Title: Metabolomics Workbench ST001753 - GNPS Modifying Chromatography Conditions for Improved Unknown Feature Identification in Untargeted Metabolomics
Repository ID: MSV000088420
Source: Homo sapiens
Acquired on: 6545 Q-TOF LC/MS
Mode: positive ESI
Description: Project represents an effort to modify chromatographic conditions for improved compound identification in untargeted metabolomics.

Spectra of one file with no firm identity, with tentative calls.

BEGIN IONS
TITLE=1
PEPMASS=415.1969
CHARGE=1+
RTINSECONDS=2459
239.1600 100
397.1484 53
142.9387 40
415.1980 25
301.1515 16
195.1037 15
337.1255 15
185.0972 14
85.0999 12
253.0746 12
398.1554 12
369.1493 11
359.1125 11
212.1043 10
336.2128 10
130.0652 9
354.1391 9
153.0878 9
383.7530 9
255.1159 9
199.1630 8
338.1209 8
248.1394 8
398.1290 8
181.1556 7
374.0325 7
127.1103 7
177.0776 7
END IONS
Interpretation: Fragments with one fitting formula: 130.0652 C9H8N+. Formula: undetermined. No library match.

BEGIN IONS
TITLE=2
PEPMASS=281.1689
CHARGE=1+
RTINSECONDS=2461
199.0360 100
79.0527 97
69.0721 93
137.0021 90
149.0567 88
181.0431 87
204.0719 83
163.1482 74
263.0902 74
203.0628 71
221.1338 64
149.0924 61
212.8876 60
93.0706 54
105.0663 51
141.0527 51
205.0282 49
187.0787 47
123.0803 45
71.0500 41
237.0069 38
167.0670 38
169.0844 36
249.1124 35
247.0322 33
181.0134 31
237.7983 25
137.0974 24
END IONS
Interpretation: Fragments with one fitting formula: 163.1482 C12H19+, 123.0803 C8H11O+, 93.0706 C7H9+. Formula: undetermined. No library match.

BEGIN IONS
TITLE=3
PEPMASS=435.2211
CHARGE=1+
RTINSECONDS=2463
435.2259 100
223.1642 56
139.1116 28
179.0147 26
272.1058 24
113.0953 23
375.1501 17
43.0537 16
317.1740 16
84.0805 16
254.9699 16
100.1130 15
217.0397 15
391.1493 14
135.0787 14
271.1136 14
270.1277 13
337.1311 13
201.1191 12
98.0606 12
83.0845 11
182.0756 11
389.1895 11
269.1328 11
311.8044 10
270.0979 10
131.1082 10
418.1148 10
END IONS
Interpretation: Fragments with one fitting formula: 139.1116 C9H15O+, 98.0606 C5H8NO+, 84.0805 C5H10N+, 43.0537 C3H7+. Formula: undetermined. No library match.

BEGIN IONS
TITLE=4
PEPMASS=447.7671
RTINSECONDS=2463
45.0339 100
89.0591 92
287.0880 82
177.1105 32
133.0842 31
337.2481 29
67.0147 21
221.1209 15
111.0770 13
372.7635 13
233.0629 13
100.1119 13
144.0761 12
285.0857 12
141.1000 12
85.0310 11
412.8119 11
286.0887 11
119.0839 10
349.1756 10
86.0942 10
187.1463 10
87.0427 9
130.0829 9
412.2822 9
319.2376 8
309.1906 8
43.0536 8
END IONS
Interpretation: Fragments with one fitting formula: 144.0761 C5H10N3O2+, 100.1119 C6H14N+, 89.0591 C4H9O2+, 45.0339 C2H5O+, 43.0536 C3H7+. Formula: undetermined. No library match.

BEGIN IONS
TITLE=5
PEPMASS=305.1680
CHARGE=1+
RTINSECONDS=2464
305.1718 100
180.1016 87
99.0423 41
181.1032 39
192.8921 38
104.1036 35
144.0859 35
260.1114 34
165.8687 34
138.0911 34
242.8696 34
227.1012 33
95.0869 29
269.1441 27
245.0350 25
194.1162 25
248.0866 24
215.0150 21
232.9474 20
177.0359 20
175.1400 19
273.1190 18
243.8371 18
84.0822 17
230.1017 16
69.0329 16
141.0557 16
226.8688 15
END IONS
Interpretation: Mass differences fit C2H7N to 260.1114. Fragments with one fitting formula: 138.0911 C8H12NO+. Formula: undetermined. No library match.

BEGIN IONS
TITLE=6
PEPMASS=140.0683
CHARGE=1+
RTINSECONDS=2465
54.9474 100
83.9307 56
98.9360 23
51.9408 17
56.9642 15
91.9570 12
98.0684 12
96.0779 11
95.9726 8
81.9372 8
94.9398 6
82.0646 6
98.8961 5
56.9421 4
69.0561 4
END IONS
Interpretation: Likely inorganic or metal-containing ion.

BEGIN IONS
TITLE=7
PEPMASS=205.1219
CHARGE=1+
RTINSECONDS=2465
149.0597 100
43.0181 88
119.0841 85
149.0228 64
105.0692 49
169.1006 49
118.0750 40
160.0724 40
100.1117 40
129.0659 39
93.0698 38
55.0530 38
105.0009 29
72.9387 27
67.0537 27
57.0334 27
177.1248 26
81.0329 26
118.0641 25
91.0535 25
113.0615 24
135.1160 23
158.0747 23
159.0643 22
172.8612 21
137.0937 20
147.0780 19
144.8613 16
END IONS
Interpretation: The ion is C13H17O2+.

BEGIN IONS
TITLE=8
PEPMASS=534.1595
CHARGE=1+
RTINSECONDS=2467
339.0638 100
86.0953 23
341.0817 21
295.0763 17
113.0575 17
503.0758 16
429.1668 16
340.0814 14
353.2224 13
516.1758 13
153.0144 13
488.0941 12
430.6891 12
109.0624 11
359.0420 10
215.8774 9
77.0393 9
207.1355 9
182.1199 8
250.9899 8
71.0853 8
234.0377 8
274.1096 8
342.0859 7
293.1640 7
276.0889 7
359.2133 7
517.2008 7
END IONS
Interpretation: Fragments with one fitting formula: 77.0393 C6H5+, 71.0853 C5H11+. Formula: undetermined. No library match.

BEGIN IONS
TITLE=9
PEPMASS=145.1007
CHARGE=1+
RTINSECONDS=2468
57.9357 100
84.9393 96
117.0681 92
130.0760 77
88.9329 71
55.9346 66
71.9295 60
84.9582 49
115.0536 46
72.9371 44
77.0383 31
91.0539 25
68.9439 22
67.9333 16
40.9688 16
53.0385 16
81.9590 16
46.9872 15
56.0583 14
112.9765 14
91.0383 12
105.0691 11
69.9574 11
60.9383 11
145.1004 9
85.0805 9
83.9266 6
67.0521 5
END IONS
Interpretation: Best ion formula, uncertain: C11H13+. The call may need more than this one scan. Much of the strong signal is not assigned to this ion.

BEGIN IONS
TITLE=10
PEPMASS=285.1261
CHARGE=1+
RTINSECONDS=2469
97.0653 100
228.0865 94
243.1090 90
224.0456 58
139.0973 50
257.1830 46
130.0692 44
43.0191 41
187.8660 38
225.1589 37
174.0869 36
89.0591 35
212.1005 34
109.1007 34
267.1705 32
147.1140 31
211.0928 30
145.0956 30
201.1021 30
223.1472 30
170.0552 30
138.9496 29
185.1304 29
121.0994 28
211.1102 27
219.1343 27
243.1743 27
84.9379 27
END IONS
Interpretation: Fragments with one fitting formula: 174.0869 C6H12N3O3+, 109.1007 C8H13+, 97.0653 C6H9O+, 89.0591 C4H9O2+. Formula: undetermined. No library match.

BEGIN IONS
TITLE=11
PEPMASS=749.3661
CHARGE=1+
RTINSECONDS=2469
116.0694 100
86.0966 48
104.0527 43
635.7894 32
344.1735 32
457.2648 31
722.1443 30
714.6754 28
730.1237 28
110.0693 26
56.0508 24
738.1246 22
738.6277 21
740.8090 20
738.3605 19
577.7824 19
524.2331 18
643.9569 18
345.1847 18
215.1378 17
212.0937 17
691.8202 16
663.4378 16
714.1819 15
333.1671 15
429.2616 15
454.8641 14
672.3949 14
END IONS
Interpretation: Fragments with one fitting formula: 86.0966 C5H12N+. Formula: undetermined. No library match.

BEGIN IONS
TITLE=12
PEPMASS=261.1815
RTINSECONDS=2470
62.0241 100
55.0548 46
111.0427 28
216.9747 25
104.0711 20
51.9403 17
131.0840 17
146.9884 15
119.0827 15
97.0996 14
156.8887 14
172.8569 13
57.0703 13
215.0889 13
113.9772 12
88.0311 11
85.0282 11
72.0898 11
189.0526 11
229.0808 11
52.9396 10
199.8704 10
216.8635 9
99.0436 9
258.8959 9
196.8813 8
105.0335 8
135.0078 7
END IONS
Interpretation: Fragments with one fitting formula: 104.0711 C4H10NO2+, 85.0282 C4H5O2+, 57.0703 C4H9+, 55.0548 C4H7+. Formula: undetermined. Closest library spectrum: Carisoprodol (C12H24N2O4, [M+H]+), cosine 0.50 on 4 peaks; too weak to name it.

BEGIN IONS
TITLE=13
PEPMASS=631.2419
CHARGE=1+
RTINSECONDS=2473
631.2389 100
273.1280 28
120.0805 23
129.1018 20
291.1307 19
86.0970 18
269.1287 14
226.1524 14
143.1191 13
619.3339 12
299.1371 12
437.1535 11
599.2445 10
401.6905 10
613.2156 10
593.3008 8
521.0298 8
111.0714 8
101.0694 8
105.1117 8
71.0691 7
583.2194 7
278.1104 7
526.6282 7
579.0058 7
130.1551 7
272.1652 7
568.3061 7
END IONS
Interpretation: Fragments with one fitting formula: 120.0805 C8H10N+, 86.0970 C5H12N+. Formula: undetermined. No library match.

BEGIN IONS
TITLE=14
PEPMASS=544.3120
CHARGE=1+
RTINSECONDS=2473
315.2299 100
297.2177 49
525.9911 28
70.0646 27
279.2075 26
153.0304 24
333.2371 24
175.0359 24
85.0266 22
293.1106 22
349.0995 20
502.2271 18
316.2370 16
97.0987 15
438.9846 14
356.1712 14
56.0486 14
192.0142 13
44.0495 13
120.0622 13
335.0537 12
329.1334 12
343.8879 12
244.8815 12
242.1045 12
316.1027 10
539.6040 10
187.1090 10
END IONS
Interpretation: Fragments with one fitting formula: 70.0646 C4H8N+, 56.0486 C3H6N+, 44.0495 C2H6N+. Formula: undetermined. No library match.

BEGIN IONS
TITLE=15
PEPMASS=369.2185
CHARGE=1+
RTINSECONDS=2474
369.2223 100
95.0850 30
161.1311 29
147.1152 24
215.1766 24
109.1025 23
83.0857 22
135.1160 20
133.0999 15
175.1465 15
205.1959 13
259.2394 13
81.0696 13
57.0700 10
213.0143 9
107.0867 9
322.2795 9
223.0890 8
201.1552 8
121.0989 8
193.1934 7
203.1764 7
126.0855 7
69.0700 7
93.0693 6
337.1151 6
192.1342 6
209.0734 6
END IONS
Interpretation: Fragments with one fitting formula: 135.1160 C10H15+, 95.0850 C7H11+, 93.0693 C7H9+, 83.0857 C6H11+, 81.0696 C6H9+, 69.0700 C5H9+, 57.0700 C4H9+. Formula: undetermined. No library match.

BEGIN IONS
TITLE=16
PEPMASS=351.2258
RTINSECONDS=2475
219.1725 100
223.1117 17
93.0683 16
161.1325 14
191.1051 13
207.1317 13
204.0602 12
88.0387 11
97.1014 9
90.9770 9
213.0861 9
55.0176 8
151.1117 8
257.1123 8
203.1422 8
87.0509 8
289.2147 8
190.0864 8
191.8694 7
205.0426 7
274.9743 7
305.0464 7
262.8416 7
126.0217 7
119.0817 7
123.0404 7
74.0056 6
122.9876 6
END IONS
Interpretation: Fragments with one fitting formula: 151.1117 C10H15O+, 97.1014 C7H13+, 88.0387 C3H6NO2+, 55.0176 C3H3O+. Formula: undetermined. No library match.

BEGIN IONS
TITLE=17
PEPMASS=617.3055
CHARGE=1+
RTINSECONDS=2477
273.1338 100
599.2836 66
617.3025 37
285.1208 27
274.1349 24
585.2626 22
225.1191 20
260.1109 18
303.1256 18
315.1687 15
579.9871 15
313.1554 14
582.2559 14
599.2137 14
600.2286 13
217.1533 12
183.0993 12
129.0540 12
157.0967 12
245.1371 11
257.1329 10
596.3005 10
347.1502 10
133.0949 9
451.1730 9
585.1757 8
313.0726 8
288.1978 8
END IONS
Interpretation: Formula: undetermined. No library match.

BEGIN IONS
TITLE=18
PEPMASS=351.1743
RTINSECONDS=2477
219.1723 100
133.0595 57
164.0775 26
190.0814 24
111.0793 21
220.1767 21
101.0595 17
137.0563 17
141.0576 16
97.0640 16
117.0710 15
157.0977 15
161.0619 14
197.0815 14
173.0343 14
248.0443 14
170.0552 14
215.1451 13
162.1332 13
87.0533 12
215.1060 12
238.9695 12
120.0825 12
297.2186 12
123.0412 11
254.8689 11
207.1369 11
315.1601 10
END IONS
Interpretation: Fragments with one fitting formula: 170.0552 C6H8N3O3+, 101.0595 C5H9O2+. Formula: undetermined. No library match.

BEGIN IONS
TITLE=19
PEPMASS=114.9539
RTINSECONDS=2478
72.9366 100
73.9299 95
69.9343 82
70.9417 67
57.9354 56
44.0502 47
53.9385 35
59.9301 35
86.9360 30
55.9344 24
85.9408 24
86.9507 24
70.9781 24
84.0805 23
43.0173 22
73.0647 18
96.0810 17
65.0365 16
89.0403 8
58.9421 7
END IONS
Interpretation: Likely inorganic or metal-containing ion.
